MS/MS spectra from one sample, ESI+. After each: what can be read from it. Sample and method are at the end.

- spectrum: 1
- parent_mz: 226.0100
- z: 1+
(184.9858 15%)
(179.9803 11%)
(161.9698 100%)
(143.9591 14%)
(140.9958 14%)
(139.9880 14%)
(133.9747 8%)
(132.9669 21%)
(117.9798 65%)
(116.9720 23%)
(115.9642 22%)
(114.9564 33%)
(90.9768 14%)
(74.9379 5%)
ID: Likely inorganic or metal-containing ion. Confidence 0.80. Elutes at 7.6 min.

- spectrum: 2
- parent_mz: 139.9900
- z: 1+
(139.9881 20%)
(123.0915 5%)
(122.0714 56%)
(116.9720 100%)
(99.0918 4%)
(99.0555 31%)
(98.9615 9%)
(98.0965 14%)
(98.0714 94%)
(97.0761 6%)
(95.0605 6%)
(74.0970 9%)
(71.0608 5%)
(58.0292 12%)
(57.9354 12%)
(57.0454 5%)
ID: Likely inorganic or metal-containing ion. A better scan would help confirm this. Confidence 0.78. Elutes at 7.6 min.

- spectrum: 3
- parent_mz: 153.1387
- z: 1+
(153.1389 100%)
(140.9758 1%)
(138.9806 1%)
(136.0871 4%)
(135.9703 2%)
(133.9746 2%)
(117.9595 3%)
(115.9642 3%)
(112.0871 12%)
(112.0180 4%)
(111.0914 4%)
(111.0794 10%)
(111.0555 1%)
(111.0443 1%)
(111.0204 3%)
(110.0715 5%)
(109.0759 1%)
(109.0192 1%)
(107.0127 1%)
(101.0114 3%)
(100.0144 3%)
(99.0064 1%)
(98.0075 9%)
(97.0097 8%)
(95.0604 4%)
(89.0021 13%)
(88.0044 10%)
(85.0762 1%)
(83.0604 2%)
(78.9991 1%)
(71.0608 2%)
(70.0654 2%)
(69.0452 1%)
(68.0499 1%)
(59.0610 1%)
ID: The ion is C9H17N2+. A better scan would help confirm this. Elutes at 7.6 min.

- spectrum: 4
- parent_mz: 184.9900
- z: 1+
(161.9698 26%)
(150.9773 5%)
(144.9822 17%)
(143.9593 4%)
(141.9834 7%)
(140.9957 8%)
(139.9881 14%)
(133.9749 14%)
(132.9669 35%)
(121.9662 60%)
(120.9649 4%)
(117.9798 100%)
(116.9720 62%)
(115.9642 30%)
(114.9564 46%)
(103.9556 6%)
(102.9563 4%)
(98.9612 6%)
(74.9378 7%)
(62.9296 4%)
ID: Likely inorganic or metal-containing ion. Confidence 0.80. Elutes at 7.6 min.

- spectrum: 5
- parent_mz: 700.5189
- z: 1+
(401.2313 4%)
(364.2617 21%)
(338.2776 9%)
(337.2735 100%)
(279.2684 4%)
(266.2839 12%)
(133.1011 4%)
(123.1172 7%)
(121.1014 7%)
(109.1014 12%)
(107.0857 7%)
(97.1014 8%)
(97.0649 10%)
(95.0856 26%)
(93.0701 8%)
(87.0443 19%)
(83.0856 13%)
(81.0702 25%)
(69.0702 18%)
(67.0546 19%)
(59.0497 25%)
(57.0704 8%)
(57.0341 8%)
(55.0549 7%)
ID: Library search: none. No formula scored well. Low-mass fragments fit 123.1172 C9H15+, 109.1014 C8H13+, 107.0857 C8H11+, 97.1014 C7H13+, 95.0856 C7H11+, 93.0701 C7H9+, 87.0443 C4H7O2+, 83.0856 C6H11+, 81.0702 C6H9+, 69.0702 C5H9+, 67.0546 C5H7+, 59.0497 C3H7O+, 57.0704 C4H9+, 57.0341 C3H5O+, 55.0549 C4H7+. Elutes at 7.6 min.

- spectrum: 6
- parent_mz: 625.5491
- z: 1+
(383.3273 10%) <C22H43N2O3+>
(366.3011 6%) <C22H40NO3+>
(365.3173 16%) <C22H41N2O2+>
(117.0910 6%)
(116.0709 12%) <C5H10NO2+>
(115.0867 100%) <C5H11N2O+>
(97.1013 6%) <C7H13+>
(95.0856 7%) <C7H11+>
(87.0442 14%) <C4H7O2+>
(83.0859 5%) <C6H11+>
(81.0701 7%) <C6H9+>
(70.0655 37%) <C4H8N+>
(59.0497 24%) <C3H7O+>
(57.0342 9%) <C3H5O+>
ID: [M+H]+ of C37H72N2O5; a weak lead is 5-amino-2-(9-tridecanoyloxynonadecanoylamino)pentanoic acid, CCCCCCCCCCCCC(=O)OC(CCCCCCCCCC)CCCCCCCC(=O)NC(CCCN)C(=O)O or something close to it. Class: Carboxylic acids and derivatives. Confidence 0.52. Elutes at 7.6 min.

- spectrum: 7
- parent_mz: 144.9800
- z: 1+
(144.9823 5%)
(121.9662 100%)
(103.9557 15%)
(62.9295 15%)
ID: Likely inorganic or metal-containing ion. A better scan would help confirm this. Confidence 0.68. Elutes at 7.6 min.

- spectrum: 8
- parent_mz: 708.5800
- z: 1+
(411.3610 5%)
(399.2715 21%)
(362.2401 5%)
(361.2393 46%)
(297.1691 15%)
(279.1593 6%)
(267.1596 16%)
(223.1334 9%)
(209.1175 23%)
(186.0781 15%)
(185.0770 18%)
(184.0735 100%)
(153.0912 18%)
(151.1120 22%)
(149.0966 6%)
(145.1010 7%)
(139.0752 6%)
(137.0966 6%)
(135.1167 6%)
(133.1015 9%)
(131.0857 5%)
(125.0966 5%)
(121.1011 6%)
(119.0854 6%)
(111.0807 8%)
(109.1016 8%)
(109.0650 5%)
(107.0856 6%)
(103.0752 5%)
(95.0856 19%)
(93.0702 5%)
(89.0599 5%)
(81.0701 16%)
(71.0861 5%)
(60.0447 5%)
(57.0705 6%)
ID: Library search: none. No formula scored well. Low-mass fragments fit 149.0966 C10H13O+, 145.1010 C11H13+, 137.0966 C9H13O+, 135.1167 C10H15+, 131.0857 C10H11+, 119.0854 C9H11+, 111.0807 C7H11O+, 109.1016 C8H13+, 107.0856 C8H11+, 95.0856 C7H11+, 93.0702 C7H9+, 89.0599 C4H9O2+, 81.0701 C6H9+, 57.0705 C4H9+. Elutes at 7.6 min.

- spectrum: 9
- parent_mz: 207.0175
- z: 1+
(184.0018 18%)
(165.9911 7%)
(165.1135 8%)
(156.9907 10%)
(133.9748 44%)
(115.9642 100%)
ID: Likely inorganic or metal-containing ion. A better scan would help confirm this. Confidence 0.78. Elutes at 7.7 min.

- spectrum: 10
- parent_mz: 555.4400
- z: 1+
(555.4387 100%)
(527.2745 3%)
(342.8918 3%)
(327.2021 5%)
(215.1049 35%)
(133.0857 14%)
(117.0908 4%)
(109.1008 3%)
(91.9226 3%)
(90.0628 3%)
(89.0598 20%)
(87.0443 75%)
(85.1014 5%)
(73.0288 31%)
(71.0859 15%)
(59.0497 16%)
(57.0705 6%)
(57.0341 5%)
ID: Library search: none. No formula scored well. Low-mass fragments fit 89.0598 C4H9O2+, 87.0443 C4H7O2+, 85.1014 C6H13+, 73.0288 C3H5O2+, 71.0859 C5H11+, 59.0497 C3H7O+, 57.0705 C4H9+, 57.0341 C3H5O+. Often a marker: 89.0598 (polyethylene glycol unit); isomers are possible. Elutes at 7.6 min.

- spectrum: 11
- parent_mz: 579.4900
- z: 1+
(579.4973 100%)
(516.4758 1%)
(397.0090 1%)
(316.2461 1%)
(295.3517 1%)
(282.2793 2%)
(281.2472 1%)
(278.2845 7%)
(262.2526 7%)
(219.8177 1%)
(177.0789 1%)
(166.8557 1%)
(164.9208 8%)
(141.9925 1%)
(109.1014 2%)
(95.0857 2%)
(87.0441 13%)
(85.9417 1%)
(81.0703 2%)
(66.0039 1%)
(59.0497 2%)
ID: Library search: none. No formula scored well. Low-mass fragments fit 109.1014 C8H13+, 95.0857 C7H11+, 87.0441 C4H7O2+, 81.0703 C6H9+, 59.0497 C3H7O+. Elutes at 7.6 min.

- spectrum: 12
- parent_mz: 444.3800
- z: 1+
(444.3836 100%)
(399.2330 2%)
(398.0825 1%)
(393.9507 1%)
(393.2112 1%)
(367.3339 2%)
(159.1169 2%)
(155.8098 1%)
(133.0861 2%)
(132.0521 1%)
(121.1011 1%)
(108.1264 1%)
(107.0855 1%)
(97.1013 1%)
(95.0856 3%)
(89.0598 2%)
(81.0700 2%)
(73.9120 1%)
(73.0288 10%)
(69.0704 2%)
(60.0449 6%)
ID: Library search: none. No formula scored well. Low-mass fragments fit 159.1169 C12H15+, 107.0855 C8H11+, 97.1013 C7H13+, 95.0856 C7H11+, 89.0598 C4H9O2+, 81.0700 C6H9+, 73.0288 C3H5O2+, 69.0704 C5H9+, 60.0449 C2H6NO+. Often a marker: 89.0598 (polyethylene glycol unit); isomers are possible. Elutes at 7.6 min.

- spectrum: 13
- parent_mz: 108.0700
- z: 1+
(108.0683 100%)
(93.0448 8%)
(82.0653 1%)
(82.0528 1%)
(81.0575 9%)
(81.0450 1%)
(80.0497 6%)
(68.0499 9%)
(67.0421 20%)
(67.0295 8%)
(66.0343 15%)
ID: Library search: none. No formula scored well. Low-mass fragments fit 93.0448 C5H5N2+, 81.0450 C4H5N2+, 80.0497 C5H6N+, 68.0499 C4H6N+, 67.0295 C3H3N2+, 66.0343 C4H4N+. Elutes at 7.6 min.

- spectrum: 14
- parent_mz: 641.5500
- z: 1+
(641.5493 53%) <C40H74NaO4+ (precursor)>
(606.9241 5%)
(550.2273 5%)
(537.3251 5%)
(398.3864 7%)
(397.3853 24%) <C29H49+>
(330.2471 9%)
(329.2453 100%) <C20H34NaO2+>
(329.2082 28%) <C19H30NaO3+>
(325.7189 4%)
(301.1768 7%) <C17H26NaO3+>
(202.7898 5%)
(161.1335 5%) <C12H17+>
(157.1234 5%) <C9H17O2+>
(135.1174 7%) <C10H15+>
(133.1011 5%)
(129.9724 4%)
(121.1013 7%)
(117.0913 4%)
(115.0867 23%)
(111.0804 20%) <C7H11O+>
(109.1012 9%) <C8H13+>
(107.0862 5%) <C8H11+>
(99.0805 4%) <C6H11O+>
(95.0858 6%) <C7H11+>
(89.0598 17%)
(87.0443 17%) <C4H7O2+>
(81.0703 7%) <C6H9+>
(73.0288 19%) <C3H5O2+>
(71.0859 9%) <C5H11+>
(70.0656 6%)
(69.0703 5%) <C5H9+>
(59.0497 21%) <C3H7O+>
(57.0705 18%) <C4H9+>
(57.0341 18%) <C3H5O+>
ID: [M+Na]+ of C40H74O4; a weak lead is 10-icosanoyloxyicosa-11,14-dienoic acid, CCCCCC=CCC=CC(CCCCCCCCC(=O)O)OC(=O)CCCCCCCCCCCCCCCCCCC or something close to it. Confidence 0.50. Elutes at 7.6 min.
Chance of each structure for C40H74O4 [M+Na]+: 10-icosanoyloxyicosa-11,14-dienoic acid, CCCCCC=CCC=CC(CCCCCCCCC(=O)O)OC(=O)CCCCCCCCCCCCCCCCCCC: 0.50 | other: 0.50

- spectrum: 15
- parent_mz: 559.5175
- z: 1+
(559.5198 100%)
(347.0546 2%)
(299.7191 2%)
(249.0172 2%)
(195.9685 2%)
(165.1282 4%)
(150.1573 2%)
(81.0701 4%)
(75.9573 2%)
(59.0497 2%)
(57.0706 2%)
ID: Best ion formula, uncertain: C34H68N2NaO2+. Another ion of the same compound would help confirm this. Elutes at 7.6 min.

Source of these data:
Source: Homo sapiens
MS platform: Q Exactive
Method: C18 positive ESI, Q Exactive
Material: vagina
Clinical group: healthy
Extract: ethanol-water (9:1)
Study: Amerindians UrbanizationGradient
Repository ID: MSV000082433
